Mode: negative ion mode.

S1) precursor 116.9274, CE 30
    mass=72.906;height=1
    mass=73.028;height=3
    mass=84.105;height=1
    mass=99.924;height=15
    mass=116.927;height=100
Likely inorganic or metal-containing ion. This scan alone may not settle the call. Confidence 0.78. Elutes at 14.2 min.

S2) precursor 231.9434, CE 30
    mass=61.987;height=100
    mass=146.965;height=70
Likely inorganic or metal-containing ion. Confidence 0.80. Elutes at 14.2 min.

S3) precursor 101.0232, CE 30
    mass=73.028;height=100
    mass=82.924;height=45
Best ion formula, uncertain: C4H5O3-. This scan alone may not settle the call. Confidence 0.88. The spectrum may be mixed. Elutes at 14.2 min.
Peak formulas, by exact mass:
73.028 C3H5O2- (CO lost)

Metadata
Species: Arabidopsis thaliana
MS platform: Thermo Q Exactive HF hybrid Orbitrap
Preparation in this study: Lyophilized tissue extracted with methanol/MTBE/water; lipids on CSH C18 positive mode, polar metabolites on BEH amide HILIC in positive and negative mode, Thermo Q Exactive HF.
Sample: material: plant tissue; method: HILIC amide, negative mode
Project: Arabidopsis Nit1 knockout metabolomics
